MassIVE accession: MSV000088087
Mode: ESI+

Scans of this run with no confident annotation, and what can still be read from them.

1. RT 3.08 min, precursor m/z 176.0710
59.0497 5
88.0217 3
106.9921 10
125.0028 16
128.9509 8
130.0655 100 C9H8N+ indolylmethyl (quinolinium)
131.0688 9
135.9456 4
149.0237 3
176.0706 10 C10H10NO2+ precursor
-> [M+H]+ of C10H9NO2, probably Indole-3-acetic acid, O=C(O)Cc1c[nH]c2ccccc12. Likely class: Indoles and derivatives. Estimated probability 0.80.
Ranked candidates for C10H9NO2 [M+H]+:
  Indole-3-acetic acid, O=C(O)Cc1c[nH]c2ccccc12, p=0.80
  other, p=0.20

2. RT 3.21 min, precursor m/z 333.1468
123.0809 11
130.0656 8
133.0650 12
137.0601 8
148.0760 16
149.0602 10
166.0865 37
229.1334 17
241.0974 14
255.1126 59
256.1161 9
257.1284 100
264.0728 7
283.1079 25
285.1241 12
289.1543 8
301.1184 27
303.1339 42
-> Fragments with one fitting formula: 166.0865 C9H12NO2+, 137.0601 C8H9O2+, 130.0656 C9H8N+, 123.0809 C8H11O+. No formula scored well. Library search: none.

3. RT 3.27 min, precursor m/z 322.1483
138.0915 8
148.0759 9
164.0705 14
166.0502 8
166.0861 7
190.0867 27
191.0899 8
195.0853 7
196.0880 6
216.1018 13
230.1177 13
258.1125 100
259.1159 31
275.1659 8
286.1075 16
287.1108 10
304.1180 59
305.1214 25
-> Neutral losses: H2O + NH3 to 287.1108. Fragments with one fitting formula: 138.0915 C8H12NO+. No formula scored well. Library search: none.

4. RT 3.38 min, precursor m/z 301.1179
67.0546 8 C5H7+
72.0810 12 C4H10N+
86.0966 24
97.0652 10 C6H9O+
109.1012 9 C8H13+
123.0806 9 C8H11O+
180.1019 13 C10H14NO2+
210.1856 52
227.0815 9 C13H11N2O2+ loss of C3H6O2
227.1180 21 C14H15N2O+ loss of C2H2O3
240.0898 8
255.1128 100 C15H15N2O2+ loss of CH2O2
256.0984 8
256.1161 15
257.1279 14 C15H17N2O2+ loss of CO2
285.1846 9
287.1017 13
301.1186 10 C16H17N2O4+ precursor
-> Best ion formula, uncertain: C16H17N2O4+. Estimated probability 0.55.

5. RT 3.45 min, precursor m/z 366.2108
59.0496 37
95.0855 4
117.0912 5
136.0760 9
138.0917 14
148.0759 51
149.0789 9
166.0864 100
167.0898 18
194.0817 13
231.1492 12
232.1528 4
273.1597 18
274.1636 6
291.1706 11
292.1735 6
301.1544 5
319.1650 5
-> Best ion formula, uncertain: C19H29N2O5+. What was isolated is the M+1 isotope of that ion. Estimated probability 0.60.

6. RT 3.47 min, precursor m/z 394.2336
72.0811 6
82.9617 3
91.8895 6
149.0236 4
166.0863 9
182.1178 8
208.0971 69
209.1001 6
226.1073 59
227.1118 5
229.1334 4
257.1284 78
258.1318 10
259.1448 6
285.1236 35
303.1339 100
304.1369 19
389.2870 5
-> Best ion formula, uncertain: C20H32N3O5+. Another ion of the same compound would help confirm this. Some main peaks are unassigned, so the spectrum may be mixed.

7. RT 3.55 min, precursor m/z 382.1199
57.0340 8 C3H5O+
59.0496 32 C3H7O+
70.0654 8 C4H8N+
72.0811 70 C4H10N+
81.0700 7 C6H9+
89.1074 34 C4H13N2+
93.0701 9 C7H9+
97.0649 13 C6H9O+
98.0601 7 C5H8NO+
115.0755 32 C6H11O2+
115.0867 6 C5H11N2O+
180.0462 9 C7H11NNaOS+
229.1954 10
271.0973 7
338.1298 100 C17H21N3NaOS+ loss of CO2
339.1333 29
363.3023 10
364.3037 7
-> Best ion formula, uncertain: C18H21N3NaO3S+. Another ion of the same compound would help confirm this. Estimated probability 0.76.

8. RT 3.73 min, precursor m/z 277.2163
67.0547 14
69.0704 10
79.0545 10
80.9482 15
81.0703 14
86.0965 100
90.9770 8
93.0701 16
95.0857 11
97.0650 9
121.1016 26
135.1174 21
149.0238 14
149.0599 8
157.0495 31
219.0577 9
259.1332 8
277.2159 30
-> Fragments with one fitting formula: 135.1174 C10H15+, 121.1016 C9H13+, 97.0650 C6H9O+, 95.0857 C7H11+, 93.0701 C7H9+, 86.0965 C5H12N+, 81.0703 C6H9+, 79.0545 C6H7+, 69.0704 C5H9+, 67.0547 C5H7+. Commonly read as 86.0965 (leucine or isoleucine immonium), though other structures fit. No formula scored well. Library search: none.

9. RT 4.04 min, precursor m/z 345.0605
59.9272 2
80.9480 4
89.0597 2
90.9766 4
133.0865 2
138.9228 2
212.1050 2
308.2684 2
330.0369 33 C16H10O8+•
331.0404 6
345.0605 100 C17H13O8+ precursor
-> Best ion formula, uncertain: C17H13O8+. This scan alone may not settle the call. Estimated probability 0.83.
Ranked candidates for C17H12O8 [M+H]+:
  COc1cc2c(=O)oc3c(OC)c(O)cc4c(=O)oc(c1OC)c2c34, p=0.18
  COc1c(-c2ccc(O)c(O)c2)oc2c3oc(c3O)c(OC)c2c1=O, p=0.04
  COc1c(OC)c2oc(=O)c3cc(O)c(O)c4oc(=O)c(c1C)c2c43, p=0.04
  other, p=0.74

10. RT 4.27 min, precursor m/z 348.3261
58.0656 21 C3H8N+
91.0543 56 C7H7+
92.0577 5
113.0598 6
119.0857 3 C9H11+
123.1170 2
256.2636 27 C16H34NO+ loss of C7H8
257.2671 5
295.2265 2
348.3262 100 C23H42NO+ precursor
-> C23H42NO+; most likely C23H42NO as [M]+. No structure assigned. Likely class: Benzene and substituted derivatives. Estimated probability 0.90.
Ranked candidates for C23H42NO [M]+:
  CCCCCCCCCCCCC(O)C[N+](C)(C)Cc1ccccc1 (in silico), p=0.08
  CC(O)CCCCCCCCCCCC[N+](C)(C)Cc1ccccc1 (in silico), p=0.03
  other, p=0.89

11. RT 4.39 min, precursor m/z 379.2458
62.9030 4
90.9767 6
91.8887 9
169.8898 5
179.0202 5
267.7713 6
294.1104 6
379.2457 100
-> Best ion formula, uncertain: C20H36NaO5+. Another ion of the same compound would help confirm this.

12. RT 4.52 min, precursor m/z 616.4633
57.0340 5 C3H5O+
59.0496 100 C3H7O+
60.0530 4
115.0756 4
117.0912 36 C6H13O2+
133.0861 4
175.1330 12 C9H19O3+
233.1751 7 C12H25O4+
-> [M+NH4]+ of C30H62O11, probably PPG (10), CC(O)COC(C)COC(C)COC(C)COC(C)COC(C)COC(C)COC(C)COC(C)COC(C)CO. Likely class: Organooxygen compounds. Estimated probability 0.81.
Ranked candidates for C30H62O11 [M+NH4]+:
  PPG (10), CC(O)COC(C)COC(C)COC(C)COC(C)COC(C)COC(C)COC(C)COC(C)COC(C)CO, p=0.81
  CC(O)COC(C)COC(C)COC(C)COC(C)COCC(C)OCC(C)OCC(C)OCC(C)OCC(C)O, p=0.06
  other, p=0.13

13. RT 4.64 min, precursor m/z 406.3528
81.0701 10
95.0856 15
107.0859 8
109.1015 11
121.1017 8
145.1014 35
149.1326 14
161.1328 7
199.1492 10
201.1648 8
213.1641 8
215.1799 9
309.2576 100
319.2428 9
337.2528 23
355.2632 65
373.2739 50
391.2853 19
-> Fragments with one fitting formula: 161.1328 C12H17+, 149.1326 C11H17+, 145.1014 C11H13+, 121.1017 C9H13+, 109.1015 C8H13+, 107.0859 C8H11+, 95.0856 C7H11+, 81.0701 C6H9+. No formula scored well. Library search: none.

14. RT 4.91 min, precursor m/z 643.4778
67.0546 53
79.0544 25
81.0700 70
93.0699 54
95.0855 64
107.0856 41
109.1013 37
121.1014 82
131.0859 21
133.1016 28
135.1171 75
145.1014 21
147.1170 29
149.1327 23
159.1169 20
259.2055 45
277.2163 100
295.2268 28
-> Formula candidates: C36H67O9+ (100% of fragment height). If right, neutral C36H66O9, [M+H]+. Under C36H67O9+: main product ions: 295.2268 C18H31O3+, 277.2163 C18H29O2+, 259.2055 C18H27O+, 159.1169 C12H15+, 149.1327 C11H17+, 147.1170 C11H15+, 145.1014 C11H13+, 135.1171 C10H15+, 133.1016 C10H13+, 131.0859 C10H11+, 121.1014 C9H13+, 109.1013 C8H13+, 107.0856 C8H11+, 95.0855 C7H11+, 93.0699 C7H9+, 81.0700 C6H9+, 79.0544 C6H7+, 67.0546 C5H7+. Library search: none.

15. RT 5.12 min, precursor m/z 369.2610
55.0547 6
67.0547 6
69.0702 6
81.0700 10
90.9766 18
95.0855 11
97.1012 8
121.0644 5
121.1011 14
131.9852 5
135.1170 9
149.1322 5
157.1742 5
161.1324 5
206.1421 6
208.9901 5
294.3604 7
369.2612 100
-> Fragments with one fitting formula: 161.1324 C12H17+, 135.1170 C10H15+, 121.1011 C9H13+, 97.1012 C7H13+, 95.0855 C7H11+, 81.0700 C6H9+, 69.0702 C5H9+, 67.0547 C5H7+, 55.0547 C4H7+. No formula scored well. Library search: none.

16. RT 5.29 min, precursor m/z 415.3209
57.0704 9 C4H9+
69.0702 9 C5H9+
80.9481 12
81.0700 21 C6H9+
85.0649 15 C5H9O+
90.9767 21
95.0857 16 C7H11+
97.0649 11 C6H9O+
107.0857 15 C8H11+
109.0649 9 C7H9O+
109.1012 19 C8H13+
119.0858 100 C9H11+
120.0891 12
129.0549 13 C6H9O3+
133.0652 14 C9H9O+
133.1013 10 C10H13+
161.1323 11 C12H17+
415.3220 14 C27H43O3+ precursor
-> The ion is C27H43O3+. Likely class: Steroids and steroid derivatives. Estimated probability 1.00.
Ranked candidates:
  Calcitetrol, C=C1C(=CC=C2CCCC3(C)C2CCC3C(C)CCC(O)C(C)(C)O)CC(O)CC1O as [M+H-H2O]+, p=0.22
  C=C1C(=CC=C2CCCC3(C)C2CCC3C(C)CC=CC(C)(C)O)CC(O)CC1O as [M+H]+, p=0.07
  25-hydroxy-24-oxocalciol, C=C1CCC(O)CC1=CC=C1CCCC2(C)C1CCC2C(C)CCC(=O)C(C)(C)O as [M+H]+, p=0.04
  C=C1CCC(O)CC1=CC=C1CCCC2(C)C1CCC2C(C)CC(=O)C(O)C(C)C as [M+H]+, p=0.04
  other, p=0.63

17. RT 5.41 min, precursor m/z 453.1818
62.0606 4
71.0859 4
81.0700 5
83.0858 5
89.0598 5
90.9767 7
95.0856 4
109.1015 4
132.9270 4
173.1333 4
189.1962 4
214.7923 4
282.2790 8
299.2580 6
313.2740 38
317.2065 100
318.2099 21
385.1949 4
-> Fragments with one fitting formula: 89.0598 C4H9O2+, 83.0858 C6H11+, 81.0700 C6H9+. No formula scored well. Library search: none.

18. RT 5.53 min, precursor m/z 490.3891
95.0856 18 C7H11+
109.1014 14 C8H13+
121.1015 12 C9H13+
133.1015 15 C10H13+
163.1482 19 C12H19+
177.1640 24 C13H21+
187.1488 15 C14H19+
189.1642 72 C14H21+
190.1676 13
191.1797 13 C14H23+
201.1643 16 C15H21+
203.1798 100 C15H23+
205.1590 58 C14H21O+
207.1747 51 C14H23O+
249.1850 15 C16H25O2+
409.3467 65 C29H45O+ loss of CH7NO3
410.3504 18
437.3408 13 C30H45O2+ loss of 2 H2O + NH3
-> Likely Maslinic acid, CC1(C)CCC2(C(=O)O)CCC3(C)C(=CCC4C5(C)CC(O)C(O)C(C)(C)C5CCC43C)C2C1 or a close isomer (C30H48O4, [M+NH4]+). Likely class: Prenol lipids. Estimated probability 0.77.
Ranked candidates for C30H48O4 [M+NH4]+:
  Maslinic acid, CC1(C)CCC2(C(=O)O)CCC3(C)C(=CCC4C5(C)CC(O)C(O)C(C)(C)C5CCC43C)C2C1, p=0.32
  Corosolic acid, CC1CCC2(C(=O)O)CCC3(C)C(=CCC4C5(C)CC(O)C(O)C(C)(C)C5CCC43C)C2C1C, p=0.20
  other, p=0.48

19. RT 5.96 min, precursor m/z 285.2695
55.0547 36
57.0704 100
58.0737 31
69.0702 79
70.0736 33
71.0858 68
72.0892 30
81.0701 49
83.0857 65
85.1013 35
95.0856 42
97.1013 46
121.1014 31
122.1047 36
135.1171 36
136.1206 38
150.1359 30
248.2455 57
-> Fragments with one fitting formula: 85.1013 C6H13+, 83.0857 C6H11+, 81.0701 C6H9+, 71.0858 C5H11+, 69.0702 C5H9+, 57.0704 C4H9+, 55.0547 C4H7+. No formula scored well. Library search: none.

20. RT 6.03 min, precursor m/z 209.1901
57.0704 58 C4H9+
69.0703 40 C5H9+
83.0859 39 C6H11+
87.0441 45
91.8890 100
95.0856 73 C7H11+
107.0856 60 C8H11+
109.1014 80 C8H13+
117.9599 55
121.1014 52 C9H13+ loss of C5H12O
123.0807 51 C8H11O+ loss of C6H14
137.0965 30 C9H13O+ loss of C5H12
139.1233 64
151.1120 50 C10H15O+ loss of C4H10
167.1545 64
168.0770 100
191.1795 29 C14H23+ loss of H2O
209.1902 83 C14H25O+ precursor
-> The ion is C14H25O+. Estimated probability 0.96.

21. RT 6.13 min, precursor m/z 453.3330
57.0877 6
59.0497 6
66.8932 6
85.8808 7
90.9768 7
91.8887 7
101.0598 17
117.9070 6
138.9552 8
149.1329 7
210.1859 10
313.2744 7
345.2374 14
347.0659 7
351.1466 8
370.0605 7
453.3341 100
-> The ion is C28H46NaO3+. Another ion of the same compound would help confirm this.

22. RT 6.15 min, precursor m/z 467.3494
51.9273 4
57.0704 6 C4H9+
71.0858 6 C5H11+
83.0857 5 C6H11+
89.0597 25
95.0854 4 C7H11+
98.9842 22
133.0862 11
151.0754 10 C9H11O2+
155.0106 56
173.0214 6 C8H6NaO3+
179.1047 4 C9H16NaO2+
229.0474 7
236.2042 4
283.1749 8
343.2220 23
431.3513 5
467.3494 100 C29H48NaO3+ precursor
-> C29H48NaO3+; most likely C29H48O3 as [M+Na]+. No structure assigned. Likely class: Prenol lipids. Another ion of the same compound would help confirm this. Estimated probability 0.83.

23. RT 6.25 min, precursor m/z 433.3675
55.0548 11 C4H7+
81.0701 19 C6H9+
83.0856 12 C6H11+
90.9767 16
95.0856 26 C7H11+
97.0651 15 C6H9O+
109.1014 24 C8H13+
111.0806 28 C7H11O+
119.0857 39 C9H11+
121.1014 16 C9H13+
123.1170 15 C9H15+
135.1174 14 C10H15+
137.0966 13 C9H13O+
171.1171 16 C13H15+
273.2582 13 C20H33+
379.3363 44 C28H43+ loss of 3 H2O
397.3467 100 C28H45O+ loss of 2 H2O
398.3511 30
-> C28H49O3+; most likely C28H48O3 as [M+H]+. No structure assigned. Likely class: Steroids and steroid derivatives. Estimated probability 0.82.

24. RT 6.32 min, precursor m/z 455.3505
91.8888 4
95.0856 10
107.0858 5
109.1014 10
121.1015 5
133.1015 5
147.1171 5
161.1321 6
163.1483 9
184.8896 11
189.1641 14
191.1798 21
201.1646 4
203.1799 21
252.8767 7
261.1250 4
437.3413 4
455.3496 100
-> Neutral losses: H2O to 437.3413. Fragments with one fitting formula: 163.1483 C12H19+, 147.1171 C11H15+, 133.1015 C10H13+, 121.1015 C9H13+, 109.1014 C8H13+, 107.0858 C8H11+, 95.0856 C7H11+. No formula scored well. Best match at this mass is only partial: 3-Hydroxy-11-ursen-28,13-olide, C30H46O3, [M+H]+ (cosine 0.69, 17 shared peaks).

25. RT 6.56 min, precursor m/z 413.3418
69.0702 29 C5H9+
81.0701 30 C6H9+
83.0857 24 C6H11+
95.0856 31 C7H11+
109.1013 39 C8H13+
111.0806 50 C7H11O+
119.0858 98 C9H11+
123.1171 20 C9H15+
149.0964 100 C10H13O+
151.0756 75 C9H11O2+
165.0910 24 C10H13O2+
189.1279 59 C13H17O+
191.1070 26 C12H15O2+
205.1227 21 C13H17O2+
345.2376 71
376.3182 30
377.3222 23
397.3460 21
-> The ion is C28H45O2+. Likely class: Prenol lipids. This scan alone may not settle the call. Estimated probability 0.90.
Ranked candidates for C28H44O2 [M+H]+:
  CC(C)=CCCC(C)CCCC(C)=CCCC1(C)CCc2cc(O)c(C)c(C)c2O1, p=0.12
  CC(=CCCC1(C)CCc2c(C)c(O)cc(C)c2O1)CCC=C(C)CCCC(C)C, p=0.08
  other, p=0.80
